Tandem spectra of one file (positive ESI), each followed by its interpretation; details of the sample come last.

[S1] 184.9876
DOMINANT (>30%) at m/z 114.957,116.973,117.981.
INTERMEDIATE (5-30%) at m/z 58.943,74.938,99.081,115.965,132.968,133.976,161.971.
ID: Reads as inorganic or metal-containing ion. It comes off at 4.8 min.

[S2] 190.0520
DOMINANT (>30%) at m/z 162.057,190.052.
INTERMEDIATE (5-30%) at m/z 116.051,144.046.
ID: [M+H]+ of C10H7NO3; best candidate, uncertain: Kynurenic acid, O=C(O)c1cc(=O)c2ccccc2[nH]1. This scan alone may not settle the call. It comes off at 4.7 min.
Ranked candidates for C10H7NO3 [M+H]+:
  Kynurenic acid, O=C(O)c1cc(=O)c2ccccc2[nH]1 (0.69)
  8-hydroxy-2-quinolinecarboxylic acid, O=C(O)c1ccc2cccc(O)c2n1 (0.04)
  something else (0.27)
Fragment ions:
  190.052 = C10H8NO3+ (precursor)
  162.057 = C9H8NO2+ loss of CO
  144.046 = C9H6NO+ loss of CH2O2
  116.051 = C8H6N+ loss of C2H2O3

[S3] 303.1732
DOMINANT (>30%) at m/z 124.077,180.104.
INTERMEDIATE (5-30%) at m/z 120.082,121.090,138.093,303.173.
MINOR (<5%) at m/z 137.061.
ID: Best ion formula, uncertain: C17H23N2O3+. It comes off at 4.7 min.
Fragment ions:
  303.173 = C17H23N2O3+ (precursor)
  180.104 = C10H14NO2+
  138.093 = C8H12NO+
  137.061 = C8H9O2+
  124.077 = C7H10NO+
  120.082 = C8H10N+

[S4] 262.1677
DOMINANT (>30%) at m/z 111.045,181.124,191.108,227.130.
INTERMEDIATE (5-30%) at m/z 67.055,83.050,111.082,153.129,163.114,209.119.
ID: C12H24NO5+; most likely C12H20O5 as [M+NH4]+. No structure assigned. This scan alone may not settle the call. It comes off at 4.9 min.
Ranked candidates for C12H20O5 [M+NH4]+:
  4-Oxododecanedioic acid, O=C(O)CCCCCCCC(=O)CCC(=O)O (0.30)
  6-Oxododecanedioic acid, O=C(O)CCCCCC(=O)CCCCC(=O)O (0.03)
  something else (0.67)
Fragment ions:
  227.130 = C12H19O4+ loss of H2O + NH3
  209.119 = C12H17O3+ loss of 2 H2O + NH3
  191.108 = C12H15O2+ loss of H9NO3
  181.124 = C11H17O2+ loss of CH7NO3
  163.114 = C11H15O+ loss of CH9NO4
  153.129 = C10H17O+
  111.082 = C7H11O+
  111.045 = C6H7O2+
  83.050 = C5H7O+
  67.055 = C5H7+

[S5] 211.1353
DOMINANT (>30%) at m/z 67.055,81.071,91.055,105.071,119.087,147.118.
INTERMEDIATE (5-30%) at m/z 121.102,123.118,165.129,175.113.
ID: Ion formula C12H19O3+; adduct and structure open. This scan alone may not settle the call. It comes off at 4.7 min.
Fragment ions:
  175.113 = C12H15O+ loss of 2 H2O
  165.129 = C11H17O+ loss of CH2O2
  147.118 = C11H15+ loss of CH2O2 + H2O
  123.118 = C9H15+ loss of C3H4O3
  121.102 = C9H13+ loss of C3H6O3
  119.087 = C9H11+ loss of C3H8O3
  105.071 = C8H9+
  91.055 = C7H7+
  81.071 = C6H9+
  67.055 = C5H7+

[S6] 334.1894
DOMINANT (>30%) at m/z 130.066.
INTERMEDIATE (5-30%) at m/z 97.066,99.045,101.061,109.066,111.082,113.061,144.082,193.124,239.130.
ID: Tentative formulas, best first: C15H28NO7+ (score 0.15, explains 97%). It comes off at 4.7 min.

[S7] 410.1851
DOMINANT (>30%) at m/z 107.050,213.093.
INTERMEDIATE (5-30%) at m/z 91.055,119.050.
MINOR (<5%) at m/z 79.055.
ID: C20H28NO8+; most likely C20H24O8 as [M+NH4]+. No structure assigned. This scan alone may not settle the call. It comes off at 4.9 min.
Fragment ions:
  213.093 = C14H13O2+
  119.050 = C8H7O+
  107.050 = C7H7O+
  91.055 = C7H7+
  79.055 = C6H7+

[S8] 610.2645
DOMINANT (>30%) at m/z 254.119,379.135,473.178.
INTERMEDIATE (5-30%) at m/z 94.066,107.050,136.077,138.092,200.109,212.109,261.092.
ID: Fragments with one fitting formula: 94.066 C6H8N+. Tentative formulas, best first: C26H45NO13P+ (score 0.25, explains 97%); C33H40NO10+ (score 0.12, explains 94%). It comes off at 4.7 min.

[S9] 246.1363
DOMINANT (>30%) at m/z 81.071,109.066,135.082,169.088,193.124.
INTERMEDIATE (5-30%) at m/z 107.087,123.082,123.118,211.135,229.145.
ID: C11H20NO5+; most likely C11H16O5 as [M+NH4]+. No structure assigned. This scan alone may not settle the call. It comes off at 4.8 min.
Fragment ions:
  169.088 = C9H13O3+ loss of C2H7NO2
  135.082 = C9H11O+
  123.118 = C9H15+
  123.082 = C8H11O+
  109.066 = C7H9O+
  107.087 = C8H11+
  81.071 = C6H9+

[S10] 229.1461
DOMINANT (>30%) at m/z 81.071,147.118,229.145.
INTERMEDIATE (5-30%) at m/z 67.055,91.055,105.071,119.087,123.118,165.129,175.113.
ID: Ion formula C12H21O4+; adduct and structure open. This scan alone may not settle the call. It comes off at 4.7 min.
Fragment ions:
  229.145 = C12H21O4+ (precursor)
  175.113 = C12H15O+ loss of 3 H2O
  165.129 = C11H17O+ loss of CH2O2 + H2O
  147.118 = C11H15+ loss of CH6O4
  123.118 = C9H15+
  119.087 = C9H11+
  105.071 = C8H9+
  91.055 = C7H7+
  81.071 = C6H9+
  67.055 = C5H7+

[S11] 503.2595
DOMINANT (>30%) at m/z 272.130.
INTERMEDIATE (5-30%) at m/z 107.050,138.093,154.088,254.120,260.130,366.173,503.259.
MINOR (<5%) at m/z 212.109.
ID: Best ion formula, uncertain: C30H35N2O5+. It comes off at 4.8 min.
Fragment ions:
  503.259 = C30H35N2O5+ (precursor)
  366.173 = C22H24NO4+
  272.130 = C16H18NO3+
  260.130 = C15H18NO3+
  254.120 = C16H16NO2+
  212.109 = C14H14NO+
  154.088 = C8H12NO2+
  138.093 = C8H12NO+
  107.050 = C7H7O+

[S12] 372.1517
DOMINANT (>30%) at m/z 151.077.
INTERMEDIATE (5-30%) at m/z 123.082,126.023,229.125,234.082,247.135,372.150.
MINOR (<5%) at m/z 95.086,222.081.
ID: C17H26NO6S+; most likely C17H25NO6S as [M+H]+. No structure assigned. Class: Benzopyrans. This scan alone may not settle the call. It comes off at 4.7 min.
Ranked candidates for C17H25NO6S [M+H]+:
  Cc1c(O)cc2c(c1C)OC(C)(CCC(=O)NCCS(=O)(=O)O)CC2 (in silico) (0.16)
  something else (0.84)
Fragment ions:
  372.150 = C17H26NO6S+ (precursor)
  234.082 = C9H16NO4S+
  222.081 = C8H16NO4S+
  151.077 = C9H11O2+
  126.023 = C2H8NO3S+
  123.082 = C8H11O+
  95.086 = C7H11+

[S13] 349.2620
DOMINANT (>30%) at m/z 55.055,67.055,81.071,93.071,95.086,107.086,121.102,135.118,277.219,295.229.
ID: Precursor loses 3 H2O to 295.229. Fragments with one fitting formula: 135.118 C10H15+, 121.102 C9H13+, 107.086 C8H11+, 95.086 C7H11+, 93.071 C7H9+, 67.055 C5H7+, 55.055 C4H7+. Tentative formulas, best first: C18H37O6+ (score 0.43, explains 100%). It comes off at 4.8 min.

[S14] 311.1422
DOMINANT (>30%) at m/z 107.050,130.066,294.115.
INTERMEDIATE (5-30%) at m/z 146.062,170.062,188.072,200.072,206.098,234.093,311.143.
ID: C18H19N2O3+; most likely C18H18N2O3 as [M+H]+. No structure assigned. This scan alone may not settle the call. It comes off at 4.6 min.
Fragment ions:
  311.143 = C18H19N2O3+ (precursor)
  294.115 = C18H16NO3+ loss of NH3
  234.093 = C16H12NO+ loss of C2H7NO2
  206.098 = C15H12N+
  200.072 = C12H10NO2+
  188.072 = C11H10NO2+
  170.062 = C11H8NO+
  146.062 = C9H8NO+
  130.066 = C9H8N+
  107.050 = C7H7O+

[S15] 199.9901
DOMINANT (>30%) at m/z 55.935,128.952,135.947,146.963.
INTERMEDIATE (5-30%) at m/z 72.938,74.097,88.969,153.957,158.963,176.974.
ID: Reads as inorganic or metal-containing ion. It comes off at 4.8 min.

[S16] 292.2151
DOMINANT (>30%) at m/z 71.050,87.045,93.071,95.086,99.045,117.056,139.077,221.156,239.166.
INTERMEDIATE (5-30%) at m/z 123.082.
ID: C14H30NO5+; most likely C14H26O5 as [M+NH4]+. No structure assigned. This scan alone may not settle the call. It comes off at 4.8 min.
Ranked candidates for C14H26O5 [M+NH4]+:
  CCCCCC(O)C1CC(O)C(CCCC(=O)O)O1 (0.12)
  something else (0.88)
Fragment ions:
  239.166 = C14H23O3+ loss of 2 H2O + NH3
  221.156 = C14H21O2+ loss of H9NO3
  139.077 = C8H11O2+
  123.082 = C8H11O+
  117.056 = C5H9O3+
  99.045 = C5H7O2+
  95.086 = C7H11+
  93.071 = C7H9+
  87.045 = C4H7O2+
  71.050 = C4H7O+

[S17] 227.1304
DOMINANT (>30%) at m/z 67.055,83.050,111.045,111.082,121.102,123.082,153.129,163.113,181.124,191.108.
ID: C12H19O4+; most likely C12H18O4 as [M+H]+. No structure assigned. This scan alone may not settle the call. It comes off at 4.9 min.
Fragment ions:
  191.108 = C12H15O2+ loss of 2 H2O
  181.124 = C11H17O2+ loss of CH2O2
  163.113 = C11H15O+ loss of CH2O2 + H2O
  153.129 = C10H17O+ loss of C2H2O3
  123.082 = C8H11O+
  121.102 = C9H13+
  111.082 = C7H11O+
  111.045 = C6H7O2+
  83.050 = C5H7O+
  67.055 = C5H7+

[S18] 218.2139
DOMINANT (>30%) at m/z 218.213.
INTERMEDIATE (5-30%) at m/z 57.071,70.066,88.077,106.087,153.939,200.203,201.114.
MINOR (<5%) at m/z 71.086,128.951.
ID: C12H28NO2+; most likely C12H27NO2 as [M+H]+. No structure assigned. This scan alone may not settle the call. It comes off at 4.8 min.
Ranked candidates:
  2-[2-hydroxyethyl(octyl)amino]ethanol, CCCCCCCCN(CCO)CCO as [M+H]+ (0.47)
  Dodecanoic acid, CCCCCCCCCCCC(=O)O as [M+NH4]+ (0.06)
  something else (0.47)
Fragment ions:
  218.213 = C12H28NO2+ (precursor)
  200.203 = C12H26NO+ loss of H2O
  106.087 = C4H12NO2+
  88.077 = C4H10NO+
  71.086 = C5H11+
  70.066 = C4H8N+
  57.071 = C4H9+

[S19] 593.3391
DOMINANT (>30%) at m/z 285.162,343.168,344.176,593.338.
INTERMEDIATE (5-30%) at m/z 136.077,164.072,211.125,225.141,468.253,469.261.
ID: Best ion formula, uncertain: C33H45N4O6+. Class: Tetrapyrroles and derivatives. This scan alone may not settle the call. It comes off at 4.9 min.
Ranked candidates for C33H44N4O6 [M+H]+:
  Urobilinogen, CCC1=C(C)C(Cc2[nH]c(Cc3[nH]c(CC4NC(=O)C(C)=C4CC)c(C)c3CCC(=O)O)c(CCC(=O)O)c2C)NC1=O (0.28)
  something else (0.72)
Fragment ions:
  593.338 = C33H45N4O6+ (precursor)
  469.261 = C28H37O6+
  344.176 = C22H22N3O+
  225.141 = C15H17N2+
  211.125 = C14H15N2+
  164.072 = C9H10NO2+
  136.077 = C8H10NO+

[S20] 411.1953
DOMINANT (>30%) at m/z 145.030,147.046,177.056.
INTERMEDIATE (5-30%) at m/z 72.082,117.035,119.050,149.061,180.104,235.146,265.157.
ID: C23H27N2O5+; most likely C23H26N2O5 as [M+H]+. No structure assigned. This scan alone may not settle the call. It comes off at 4.9 min.
Ranked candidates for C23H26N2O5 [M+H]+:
  COc1cc(C=CC(=O)NCCCCNC(=O)C=Cc2ccc(O)cc2)ccc1O (0.11)
  Coumaroyl feruloylputrescine, COc1cc(C=CC(=O)N(CCCCN)C(=O)C=Cc2ccc(O)cc2)ccc1O (0.05)
  something else (0.84)
Fragment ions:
  180.104 = C10H14NO2+
  177.056 = C10H9O3+
  149.061 = C9H9O2+
  147.046 = C9H7O2+
  145.030 = C9H5O2+
  119.050 = C8H7O+
  117.035 = C8H5O+
  72.082 = C4H10N+

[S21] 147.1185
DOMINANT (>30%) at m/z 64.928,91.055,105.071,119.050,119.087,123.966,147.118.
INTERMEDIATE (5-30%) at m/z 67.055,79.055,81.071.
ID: Ion formula C11H15+; adduct and structure open. This scan alone may not settle the call. It comes off at 4.7 min.

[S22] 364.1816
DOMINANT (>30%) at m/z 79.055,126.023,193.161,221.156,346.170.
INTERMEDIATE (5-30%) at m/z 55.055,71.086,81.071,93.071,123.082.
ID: Precursor loses H2O to 346.170. Fragments with one fitting formula: 81.071 C6H9+, 71.086 C5H11+, 55.055 C4H7+. Tentative formulas, best first: C16H30NO6S+ (score 0.45, explains 100%). It comes off at 4.8 min.

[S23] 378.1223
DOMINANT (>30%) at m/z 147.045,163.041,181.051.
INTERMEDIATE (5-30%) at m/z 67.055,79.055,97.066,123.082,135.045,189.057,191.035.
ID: C18H20NO8+; most likely C18H16O8 as [M+NH4]+. No structure assigned. It comes off at 4.6 min.
Ranked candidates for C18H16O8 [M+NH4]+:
  O=C(O)C1C(c2ccc(O)c(O)c2)C(C(=O)O)C1c1ccc(O)c(O)c1 (0.47)
  something else (0.53)
Fragment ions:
  191.035 = C10H7O4+
  189.057 = C11H9O3+
  181.051 = C9H9O4+
  163.041 = C9H7O3+
  147.045 = C9H7O2+
  135.045 = C8H7O2+
  123.082 = C8H11O+
  97.066 = C6H9O+
  79.055 = C6H7+
  67.055 = C5H7+

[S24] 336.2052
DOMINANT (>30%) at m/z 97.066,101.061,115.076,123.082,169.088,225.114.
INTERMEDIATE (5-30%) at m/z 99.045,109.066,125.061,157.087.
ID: C15H30NO7+; most likely C15H26O7 as [M+NH4]+. No structure assigned. This scan alone may not settle the call. It comes off at 4.6 min.
Fragment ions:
  225.114 = C12H17O4+
  169.088 = C9H13O3+
  157.087 = C8H13O3+
  125.061 = C7H9O2+
  123.082 = C8H11O+
  115.076 = C6H11O2+
  109.066 = C7H9O+
  101.061 = C5H9O2+
  99.045 = C5H7O2+
  97.066 = C6H9O+

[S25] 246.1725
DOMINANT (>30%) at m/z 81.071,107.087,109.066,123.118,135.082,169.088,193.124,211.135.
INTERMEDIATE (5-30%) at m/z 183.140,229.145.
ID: Best ion formula, uncertain: C12H24NO4+. Another ion of the same compound would help confirm this. It comes off at 4.8 min.
Fragment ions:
  229.145 = C12H21O4+ loss of NH3
  211.135 = C12H19O3+ loss of H2O + NH3
  193.124 = C12H17O2+ loss of 2 H2O + NH3
  183.140 = C11H19O2+ loss of CH5NO2
  169.088 = C9H13O3+ loss of C3H11NO
  135.082 = C9H11O+
  123.118 = C9H15+
  109.066 = C7H9O+
  107.087 = C8H11+
  81.071 = C6H9+

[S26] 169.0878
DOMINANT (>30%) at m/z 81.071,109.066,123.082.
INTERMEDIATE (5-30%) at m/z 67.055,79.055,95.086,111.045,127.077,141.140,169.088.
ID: C9H13O3+; most likely C9H12O3 as [M+H]+. No structure assigned. This scan alone may not settle the call. It comes off at 4.9 min.
Ranked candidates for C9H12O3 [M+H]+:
  3-methyl-2-(3-oxobutyl)-2H-furan-5-one, CC(=O)CCC1OC(=O)C=C1C (0.22)
  3,5-dimethyl-5-(2-oxopropyl)furan-2-one, CC(=O)CC1(C)C=C(C)C(=O)O1 (0.12)
  CC(=O)CCC1=C(C)COC1=O (in silico) (0.04)
  something else (0.62)
Fragment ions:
  169.088 = C9H13O3+ (precursor)
  127.077 = C7H11O2+ loss of C2H2O
  123.082 = C8H11O+ loss of CH2O2
  111.045 = C6H7O2+ loss of C3H6O
  109.066 = C7H9O+ loss of C2H4O2
  95.086 = C7H11+ loss of C2H2O3
  81.071 = C6H9+ loss of C3H4O3
  79.055 = C6H7+ loss of C3H6O3
  67.055 = C5H7+

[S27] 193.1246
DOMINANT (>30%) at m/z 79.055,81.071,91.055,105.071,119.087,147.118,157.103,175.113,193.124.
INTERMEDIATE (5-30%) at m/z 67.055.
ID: Ion formula C12H17O2+; adduct and structure open. This scan alone may not settle the call. It comes off at 4.7 min.
Fragment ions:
  193.124 = C12H17O2+ (precursor)
  175.113 = C12H15O+ loss of H2O
  157.103 = C12H13+ loss of 2 H2O
  147.118 = C11H15+ loss of CH2O2
  119.087 = C9H11+ loss of C3H6O2
  105.071 = C8H9+ loss of C4H8O2
  91.055 = C7H7+
  81.071 = C6H9+
  79.055 = C6H7+
  67.055 = C5H7+

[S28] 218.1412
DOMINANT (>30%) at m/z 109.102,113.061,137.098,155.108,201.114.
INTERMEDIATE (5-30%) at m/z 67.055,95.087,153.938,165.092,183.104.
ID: C10H20NO4+; most likely C10H16O4 as [M+NH4]+. No structure assigned. This scan alone may not settle the call. It comes off at 4.6 min.
Fragment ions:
  201.114 = C10H17O4+ loss of NH3
  183.104 = C10H15O3+ loss of H2O + NH3
  165.092 = C10H13O2+ loss of 2 H2O + NH3
  155.108 = C9H15O2+ loss of CH5NO2
  137.098 = C9H13O+ loss of CH7NO3
  113.061 = C6H9O2+
  109.102 = C8H13+
  95.087 = C7H11+
  67.055 = C5H7+

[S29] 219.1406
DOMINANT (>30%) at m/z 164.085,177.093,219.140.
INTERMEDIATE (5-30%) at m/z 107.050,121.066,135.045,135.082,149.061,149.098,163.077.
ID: Best ion formula, uncertain: C14H19O2+. This scan alone may not settle the call. It comes off at 4.7 min.
Ranked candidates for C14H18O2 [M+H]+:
  2,2,7,7-tetramethyl-3,6-dihydrofuro[3,2-g][1]benzofuran, CC1(C)Cc2ccc3c(c2O1)OC(C)(C)C3 (0.10)
  3,8-dimethyl-2,3,4,7,8,9-hexahydropyrano[2,3-g]chromene, CC1COc2cc3c(cc2C1)OCC(C)C3 (0.04)
  2,2-dimethyl-7-(2-methylprop-2-enoxy)-3H-1-benzofuran, C=C(C)COc1cccc2c1OC(C)(C)C2 (0.03)
  something else (0.83)
Fragment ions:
  219.140 = C14H19O2+ (precursor)
  177.093 = C11H13O2+ loss of C3H6
  163.077 = C10H11O2+ loss of C4H8
  149.098 = C10H13O+ loss of C4H6O
  149.061 = C9H9O2+ loss of C5H10
  135.082 = C9H11O+ loss of C5H8O
  135.045 = C8H7O2+ loss of C6H12
  121.066 = C8H9O+ loss of C6H10O
  107.050 = C7H7O+

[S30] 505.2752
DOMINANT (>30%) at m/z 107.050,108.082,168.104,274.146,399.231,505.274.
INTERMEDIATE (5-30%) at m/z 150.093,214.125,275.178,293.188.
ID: Best ion formula, uncertain: C30H37N2O5+. This scan alone may not settle the call. It comes off at 4.9 min.
Fragment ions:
  505.274 = C30H37N2O5+ (precursor)
  274.146 = C16H20NO3+
  214.125 = C14H16NO+
  168.104 = C9H14NO2+
  150.093 = C9H12NO+
  108.082 = C7H10N+
  107.050 = C7H7O+

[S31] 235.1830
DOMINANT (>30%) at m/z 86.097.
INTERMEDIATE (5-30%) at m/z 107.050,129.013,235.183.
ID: C14H23N2O+; most likely C14H22N2O as [M+H]+. No structure assigned. This scan alone may not settle the call. It comes off at 4.7 min.
Fragment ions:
  235.183 = C14H23N2O+ (precursor)
  107.050 = C7H7O+
  86.097 = C5H12N+

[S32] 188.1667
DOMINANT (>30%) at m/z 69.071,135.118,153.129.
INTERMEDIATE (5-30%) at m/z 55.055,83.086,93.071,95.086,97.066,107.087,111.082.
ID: Ion formula C10H22NO2+; adduct and structure open. This scan alone may not settle the call. It comes off at 4.6 min.
Fragment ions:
  153.129 = C10H17O+ loss of H2O + NH3
  135.118 = C10H15+ loss of 2 H2O + NH3
  111.082 = C7H11O+ loss of C3H11NO
  107.087 = C8H11+ loss of C2H11NO2
  97.066 = C6H9O+ loss of C4H13NO
  95.086 = C7H11+ loss of C3H11NO2
  93.071 = C7H9+ loss of C3H13NO2
  83.086 = C6H11+
  69.071 = C5H9+
  55.055 = C4H7+

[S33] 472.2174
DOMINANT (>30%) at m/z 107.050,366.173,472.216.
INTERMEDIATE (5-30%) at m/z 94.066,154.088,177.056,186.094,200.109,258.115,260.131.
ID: Ion formula C22H34NO10+; adduct and structure open. Class: Organooxygen compounds. This scan alone may not settle the call. It comes off at 4.8 min.
Fragment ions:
  472.216 = C22H34NO10+ (precursor)
  366.173 = C15H28NO9+
  260.131 = C15H18NO3+
  258.115 = C15H16NO3+
  200.109 = C13H14NO+
  186.094 = C12H12NO+
  177.056 = C10H9O3+
  154.088 = C8H12NO2+
  107.050 = C7H7O+

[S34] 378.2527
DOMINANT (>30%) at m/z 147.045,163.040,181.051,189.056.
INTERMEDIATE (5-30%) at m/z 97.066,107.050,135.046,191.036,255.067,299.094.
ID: C18H36NO7+; most likely C18H32O7 as [M+NH4]+. No structure assigned. This scan alone may not settle the call. It comes off at 4.6 min.
Fragment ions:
  189.056 = C11H9O3+
  181.051 = C9H9O4+
  163.040 = C9H7O3+
  147.045 = C9H7O2+
  135.046 = C8H7O2+
  107.050 = C7H7O+
  97.066 = C6H9O+

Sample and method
Organism: Mus musculus
MS platform: Q Exactive
Study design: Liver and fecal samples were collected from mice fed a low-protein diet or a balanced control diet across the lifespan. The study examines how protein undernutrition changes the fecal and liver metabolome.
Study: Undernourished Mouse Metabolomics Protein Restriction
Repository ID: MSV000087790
